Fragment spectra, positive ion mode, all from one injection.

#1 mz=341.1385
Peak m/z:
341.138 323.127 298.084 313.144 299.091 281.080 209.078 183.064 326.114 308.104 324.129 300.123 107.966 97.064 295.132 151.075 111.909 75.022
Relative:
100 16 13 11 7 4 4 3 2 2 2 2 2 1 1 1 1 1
Likely formula C20H20O5 ([M+H]+, ion C20H21O5+). RT 5.2 min.
Peaks: 97.064 = C6H9O+; 151.075 = C9H11O2+; 298.084 = C17H14O5+•; 299.091 = C17H15O5+ loss of C3H6; 308.104 = C19H16O4+•; 313.144 = C19H21O4+ loss of CO; 326.114 = C19H18O5+•; 341.138 = C20H21O5+ (precursor)

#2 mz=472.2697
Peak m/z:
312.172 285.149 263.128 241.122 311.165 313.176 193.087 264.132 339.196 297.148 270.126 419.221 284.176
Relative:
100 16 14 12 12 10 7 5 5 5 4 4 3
Likely formula C27H34O6 ([M+NH4]+, ion C27H38NO6+). RT 5.4 min.
Peaks: 193.087 = C11H13O3+; 241.122 = C16H17O2+; 263.128 = C15H19O4+; 285.149 = C18H21O3+; 297.148 = C19H21O3+; 311.165 = C20H23O3+; 312.172 = C20H24O3+•; 339.196 = C22H27O3+

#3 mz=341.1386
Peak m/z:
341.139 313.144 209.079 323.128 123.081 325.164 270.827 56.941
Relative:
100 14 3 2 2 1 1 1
Best ion formula, uncertain: C20H21O5+. RT 5.4 min.
Peaks: 313.144 = C19H21O4+ loss of CO; 323.128 = C20H19O4+ loss of H2O; 341.139 = C20H21O5+ (precursor)

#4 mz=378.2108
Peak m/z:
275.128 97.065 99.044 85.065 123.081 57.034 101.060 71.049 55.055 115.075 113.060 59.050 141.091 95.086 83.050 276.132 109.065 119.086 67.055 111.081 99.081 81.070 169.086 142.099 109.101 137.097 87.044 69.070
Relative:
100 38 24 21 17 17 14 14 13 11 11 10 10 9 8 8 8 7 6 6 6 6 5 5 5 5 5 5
Likely formula C17H28O8 ([M+NH4]+, ion C17H32NO8+). This scan alone may not settle the call. RT 5.3 min.
Peaks: 55.055 = C4H7+; 57.034 = C3H5O+; 59.050 = C3H7O+; 67.055 = C5H7+; 69.070 = C5H9+; 71.049 = C4H7O+; 81.070 = C6H9+; 83.050 = C5H7O+; 85.065 = C5H9O+; 87.044 = C4H7O2+; 95.086 = C7H11+; 97.065 = C6H9O+; 99.044 = C5H7O2+; 99.081 = C6H11O+; 101.060 = C5H9O2+; 109.065 = C7H9O+; 109.101 = C8H13+; 111.081 = C7H11O+; 113.060 = C6H9O2+; 115.075 = C6H11O2+; 119.086 = C9H11+; 137.097 = C9H13O+; 141.091 = C8H13O2+; 169.086 = C9H13O3+; 275.128 = C16H19O4+

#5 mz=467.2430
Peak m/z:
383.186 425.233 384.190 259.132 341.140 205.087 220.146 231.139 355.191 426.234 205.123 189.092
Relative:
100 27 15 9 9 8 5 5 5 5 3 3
Best ion formula, uncertain: C28H35O6+. RT 5.5 min.
Peaks: 205.087 = C12H13O3+; 231.139 = C15H19O2+; 341.140 = C20H21O5+; 355.191 = C22H27O4+; 383.186 = C23H27O5+ loss of C5H8O; 425.233 = C26H33O5+ loss of C2H2O

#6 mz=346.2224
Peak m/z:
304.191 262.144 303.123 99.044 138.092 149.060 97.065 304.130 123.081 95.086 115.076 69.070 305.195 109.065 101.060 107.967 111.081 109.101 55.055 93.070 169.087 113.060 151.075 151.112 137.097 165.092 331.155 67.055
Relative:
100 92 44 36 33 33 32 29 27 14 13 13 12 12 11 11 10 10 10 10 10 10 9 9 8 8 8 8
Best ion formula, uncertain: C17H32NO6+. RT 5.3 min.
Peaks: 55.055 = C4H7+; 67.055 = C5H7+; 69.070 = C5H9+; 93.070 = C7H9+; 95.086 = C7H11+; 97.065 = C6H9O+; 99.044 = C5H7O2+; 101.060 = C5H9O2+; 109.065 = C7H9O+; 109.101 = C8H13+; 111.081 = C7H11O+; 113.060 = C6H9O2+; 115.076 = C6H11O2+; 137.097 = C9H13O+; 138.092 = C8H12NO+; 149.060 = C9H9O2+; 151.075 = C9H11O2+; 151.112 = C10H15O+; 165.092 = C10H13O2+; 169.087 = C9H13O3+; 262.144 = C15H20NO3+ loss of C2H12O3

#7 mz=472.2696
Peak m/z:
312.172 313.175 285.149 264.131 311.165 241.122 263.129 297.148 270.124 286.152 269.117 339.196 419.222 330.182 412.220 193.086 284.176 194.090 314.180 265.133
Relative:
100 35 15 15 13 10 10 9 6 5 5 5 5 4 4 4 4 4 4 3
Likely formula C27H34O6 ([M+NH4]+, ion C27H38NO6+). RT 5.4 min.
Peaks: 193.086 = C11H13O3+; 263.129 = C15H19O4+; 269.117 = C17H17O3+; 285.149 = C18H21O3+; 311.165 = C20H23O3+; 312.172 = C20H24O3+•; 339.196 = C22H27O3+; 419.222 = C27H31O4+ loss of 2 H2O + NH3

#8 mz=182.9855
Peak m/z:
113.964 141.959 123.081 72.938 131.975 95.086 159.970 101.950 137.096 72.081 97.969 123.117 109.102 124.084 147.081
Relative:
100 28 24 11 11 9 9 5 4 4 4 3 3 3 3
Likely inorganic or metal-containing ion. RT 5.4 min.

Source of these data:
Source: Homo sapiens
Acquired on: Q Exactive
Study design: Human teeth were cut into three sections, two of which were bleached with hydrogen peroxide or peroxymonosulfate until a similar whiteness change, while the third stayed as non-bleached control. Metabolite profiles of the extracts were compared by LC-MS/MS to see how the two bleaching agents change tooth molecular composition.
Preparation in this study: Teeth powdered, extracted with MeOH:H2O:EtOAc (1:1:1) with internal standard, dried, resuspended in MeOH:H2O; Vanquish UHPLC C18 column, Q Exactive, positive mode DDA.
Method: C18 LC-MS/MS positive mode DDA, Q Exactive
Material: tooth crown (enamel and dentin)
Treatment: peroxymonosulfate bleaching
Dataset: phase 3 300 human teeth samples
